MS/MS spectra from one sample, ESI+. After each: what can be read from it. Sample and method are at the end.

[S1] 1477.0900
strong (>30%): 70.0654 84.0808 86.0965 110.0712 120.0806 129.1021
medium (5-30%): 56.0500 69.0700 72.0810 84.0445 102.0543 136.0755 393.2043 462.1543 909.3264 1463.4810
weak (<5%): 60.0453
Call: Low-mass fragments fit 136.0755 C8H10NO+, 129.1021 C6H13N2O+, 120.0806 C8H10N+, 110.0712 C5H8N3+, 102.0543 C4H8NO2+, 86.0965 C5H12N+, 84.0808 C5H10N+, 84.0445 C4H6NO+, 72.0810 C4H10N+, 70.0654 C4H8N+, 69.0700 C5H9+, 56.0500 C3H6N+. Commonly read as 136.0755 (tyrosine immonium), 120.0806 (phenylalanine immonium), 110.0712 (histidine immonium), though other structures fit. No confident formula. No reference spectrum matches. tR 4.7 min.

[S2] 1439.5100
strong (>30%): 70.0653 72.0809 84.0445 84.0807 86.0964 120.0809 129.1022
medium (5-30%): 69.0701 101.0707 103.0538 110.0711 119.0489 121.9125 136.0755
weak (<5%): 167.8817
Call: Low-mass fragments fit 136.0755 C8H10NO+, 129.1022 C6H13N2O+, 120.0809 C8H10N+, 110.0711 C5H8N3+, 103.0538 C8H7+, 101.0707 C4H9N2O+, 86.0964 C5H12N+, 84.0807 C5H10N+, 84.0445 C4H6NO+, 72.0809 C4H10N+, 70.0653 C4H8N+, 69.0701 C5H9+. Commonly read as 136.0755 (tyrosine immonium), 120.0809 (phenylalanine immonium), 110.0711 (histidine immonium), though other structures fit. No confident formula. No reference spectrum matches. tR 4.8 min.

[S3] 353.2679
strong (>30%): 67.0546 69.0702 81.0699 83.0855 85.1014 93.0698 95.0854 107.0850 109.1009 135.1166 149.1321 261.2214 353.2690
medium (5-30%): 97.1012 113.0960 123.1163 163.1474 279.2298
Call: A weak lead: MG 18:3, C21H36O4, [M+H]+. (p = 0.55). tR 4.9 min.
Peak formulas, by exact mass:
  353.2690 = C21H37O4+ (precursor)
  261.2214 = C18H29O+ (C3H8O3 lost)
  163.1474 = C12H19+
  149.1321 = C11H17+
  135.1166 = C10H15+
  123.1163 = C9H15+
  113.0960 = C7H13O+
  109.1009 = C8H13+
  107.0850 = C8H11+
  97.1012 = C7H13+
  95.0854 = C7H11+
  93.0698 = C7H9+
  85.1014 = C6H13+
  83.0855 = C6H11+
  81.0699 = C6H9+
  69.0702 = C5H9+
  67.0546 = C5H7+

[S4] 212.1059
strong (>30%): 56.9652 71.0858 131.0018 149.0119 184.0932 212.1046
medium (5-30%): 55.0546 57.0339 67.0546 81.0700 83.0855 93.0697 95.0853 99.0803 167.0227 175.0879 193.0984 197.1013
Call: Low-mass fragments fit 95.0853 C7H11+, 93.0697 C7H9+, 83.0855 C6H11+, 81.0700 C6H9+, 71.0858 C5H11+, 67.0546 C5H7+, 57.0339 C3H5O+, 55.0546 C4H7+. No confident formula. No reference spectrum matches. tR 5.6 min.

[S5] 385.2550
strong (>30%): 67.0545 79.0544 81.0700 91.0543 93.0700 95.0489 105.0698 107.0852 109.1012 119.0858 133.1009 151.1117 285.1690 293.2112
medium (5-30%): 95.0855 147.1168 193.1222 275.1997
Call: Low-mass fragments fit 151.1117 C10H15O+, 147.1168 C11H15+, 133.1009 C10H13+, 119.0858 C9H11+, 109.1012 C8H13+, 107.0852 C8H11+, 105.0698 C8H9+, 95.0855 C7H11+, 95.0489 C6H7O+, 93.0700 C7H9+, 91.0543 C7H7+, 81.0700 C6H9+, 79.0544 C6H7+, 67.0545 C5H7+. Commonly read as 91.0543 (benzyl or tropylium), though other structures fit. Formula candidates: C19H38NaO6+ (96% of fragment height). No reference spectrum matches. tR 5.9 min.

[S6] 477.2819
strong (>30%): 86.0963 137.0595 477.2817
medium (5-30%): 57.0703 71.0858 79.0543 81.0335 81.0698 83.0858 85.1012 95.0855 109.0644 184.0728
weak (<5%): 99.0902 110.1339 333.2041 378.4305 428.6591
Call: Low-mass fragments fit 109.0644 C7H9O+, 95.0855 C7H11+, 86.0963 C5H12N+, 85.1012 C6H13+, 83.0858 C6H11+, 81.0698 C6H9+, 81.0335 C5H5O+, 79.0543 C6H7+, 71.0858 C5H11+, 57.0703 C4H9+. No confident formula. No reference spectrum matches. tR 6.7 min.

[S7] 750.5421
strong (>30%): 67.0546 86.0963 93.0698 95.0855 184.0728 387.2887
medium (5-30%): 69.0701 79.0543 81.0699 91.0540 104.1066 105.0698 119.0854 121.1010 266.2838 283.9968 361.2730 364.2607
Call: Best ion formula, uncertain: C41H78NNaO7P+. This ion alone may not settle the call. (p = 0.76). tR 7.3 min.
Peak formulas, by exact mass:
  387.2887 = C25H39O3+
  361.2730 = C23H37O3+
  266.2838 = C18H36N+
  121.1010 = C9H13+
  119.0854 = C9H11+
  105.0698 = C8H9+
  104.1066 = C5H14NO+
  95.0855 = C7H11+
  93.0698 = C7H9+
  91.0540 = C7H7+
  86.0963 = C5H12N+
  81.0699 = C6H9+
  79.0543 = C6H7+
  69.0701 = C5H9+
  67.0546 = C5H7+

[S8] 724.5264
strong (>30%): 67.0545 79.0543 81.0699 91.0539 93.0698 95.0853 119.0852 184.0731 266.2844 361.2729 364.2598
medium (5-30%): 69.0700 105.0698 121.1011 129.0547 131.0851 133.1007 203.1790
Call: The ion is C41H75NO7P+. Likely class: Glycerophospholipids. A better scan would help confirm this. (p = 0.93). tR 7.5 min.
Peak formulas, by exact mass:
  364.2598 = C18H39NO4P+
  361.2729 = C23H37O3+
  266.2844 = C18H36N+
  203.1790 = C15H23+
  184.0731 = C5H15NO4P+
  133.1007 = C10H13+
  131.0851 = C10H11+
  129.0547 = C6H9O3+
  121.1011 = C9H13+
  119.0852 = C9H11+
  105.0698 = C8H9+
  95.0853 = C7H11+
  93.0698 = C7H9+
  91.0539 = C7H7+
  81.0699 = C6H9+
  79.0543 = C6H7+
  69.0700 = C5H9+
  67.0545 = C5H7+

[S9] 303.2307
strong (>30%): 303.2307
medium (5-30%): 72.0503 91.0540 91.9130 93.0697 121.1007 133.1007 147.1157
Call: Likely formula C20H30O2 ([M+H]+, ion C20H31O2+). (p = 0.78). tR 7.6 min.
Peak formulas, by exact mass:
  303.2307 = C20H31O2+ (precursor)
  147.1157 = C11H15+
  133.1007 = C10H13+
  121.1007 = C9H13+
  93.0697 = C7H9+
  91.0540 = C7H7+
Structure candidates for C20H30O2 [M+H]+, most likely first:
  0.40 Stenbolone, CC1=CC2(C)C(CCC3C2CCC2(C)C(O)CCC32)CC1=O
  0.60 other

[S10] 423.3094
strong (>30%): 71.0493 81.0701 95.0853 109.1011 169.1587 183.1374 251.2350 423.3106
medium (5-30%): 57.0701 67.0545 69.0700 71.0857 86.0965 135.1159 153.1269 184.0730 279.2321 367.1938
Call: Low-mass fragments fit 169.1587 C11H21O+, 153.1269 C10H17O+, 109.1011 C8H13+, 95.0853 C7H11+, 86.0965 C5H12N+, 81.0701 C6H9+, 71.0857 C5H11+, 71.0493 C4H7O+, 69.0700 C5H9+, 67.0545 C5H7+, 57.0701 C4H9+. No confident formula. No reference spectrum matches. tR 7.6 min.

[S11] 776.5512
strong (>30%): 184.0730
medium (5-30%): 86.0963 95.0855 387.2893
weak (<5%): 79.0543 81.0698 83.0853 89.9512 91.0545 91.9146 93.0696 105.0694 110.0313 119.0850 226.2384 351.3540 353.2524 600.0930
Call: Low-mass fragments fit 95.0855 C7H11+, 86.0963 C5H12N+. No confident formula. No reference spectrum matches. tR 8.0 min.

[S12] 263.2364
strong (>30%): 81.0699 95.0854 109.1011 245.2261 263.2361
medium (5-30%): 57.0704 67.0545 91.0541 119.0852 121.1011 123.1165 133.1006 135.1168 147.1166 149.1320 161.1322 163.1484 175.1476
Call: The ion is C18H31O+. Likely class: Fatty Acyls. (p = 1.00). tR 8.3 min.
Peak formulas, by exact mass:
  263.2361 = C18H31O+ (precursor)
  245.2261 = C18H29+ (H2O lost)
  175.1476 = C13H19+ (C5H12O lost)
  163.1484 = C12H19+
  161.1322 = C12H17+
  149.1320 = C11H17+
  147.1166 = C11H15+
  135.1168 = C10H15+
  133.1006 = C10H13+
  123.1165 = C9H15+
  121.1011 = C9H13+
  119.0852 = C9H11+
  109.1011 = C8H13+
  95.0854 = C7H11+
  91.0541 = C7H7+
  81.0699 = C6H9+
  67.0545 = C5H7+
  57.0704 = C4H9+

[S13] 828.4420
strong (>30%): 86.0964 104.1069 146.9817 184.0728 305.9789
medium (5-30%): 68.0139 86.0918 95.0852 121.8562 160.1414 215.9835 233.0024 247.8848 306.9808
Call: Low-mass fragments fit 104.1069 C5H14NO+, 95.0852 C7H11+, 86.0964 C5H12N+. Commonly read as 104.1069 (choline), though other structures fit. No confident formula. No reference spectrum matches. tR 8.4 min.

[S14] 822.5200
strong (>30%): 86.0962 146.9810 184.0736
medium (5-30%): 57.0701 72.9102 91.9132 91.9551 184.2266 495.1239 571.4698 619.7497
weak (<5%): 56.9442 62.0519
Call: Low-mass fragments fit 86.0962 C5H12N+, 57.0701 C4H9+. No confident formula. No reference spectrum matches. tR 9.0 min.

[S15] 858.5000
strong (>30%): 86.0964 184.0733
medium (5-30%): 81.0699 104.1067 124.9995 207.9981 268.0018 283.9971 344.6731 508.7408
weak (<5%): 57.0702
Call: Low-mass fragments fit 104.1067 C5H14NO+, 86.0964 C5H12N+, 81.0699 C6H9+. No confident formula. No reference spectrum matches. tR 9.0 min.

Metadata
Source: Mus musculus
Instrument: Q Exactive
Preparation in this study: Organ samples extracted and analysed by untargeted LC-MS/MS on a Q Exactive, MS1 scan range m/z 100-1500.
Sex: female
Material: heart
Data set: ABX 3D Mouse Plates 22-28
